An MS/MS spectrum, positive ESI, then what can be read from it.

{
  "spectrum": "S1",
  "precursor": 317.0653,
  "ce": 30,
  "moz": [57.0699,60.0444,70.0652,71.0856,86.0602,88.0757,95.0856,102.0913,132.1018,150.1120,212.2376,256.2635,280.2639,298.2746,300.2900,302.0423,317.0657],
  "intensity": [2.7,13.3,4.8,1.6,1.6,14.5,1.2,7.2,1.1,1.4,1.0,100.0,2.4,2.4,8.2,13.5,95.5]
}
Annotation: Ion formula C16H13O7+; adduct and structure open. This scan alone may not settle the call. Some main peaks are unassigned, so the spectrum may be mixed. Retention time: 3.7 min.

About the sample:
Sample origin: Medicago sativa (alfalfa silage)
Acquired on: Thermo Orbitrap Exploris 120
Study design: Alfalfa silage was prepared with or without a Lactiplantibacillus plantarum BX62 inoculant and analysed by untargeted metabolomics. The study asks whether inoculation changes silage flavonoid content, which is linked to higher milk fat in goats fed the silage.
Run details: material: alfalfa silage; method: positive mode; treatment: Lactiplantibacillus plantarum BX62 inoculation; chromatography: Reversed phase; Phenomenex Kinetex HILIC (50 x 2.1 mm, 2.6 μm); sample source: BX62 Silage
Title: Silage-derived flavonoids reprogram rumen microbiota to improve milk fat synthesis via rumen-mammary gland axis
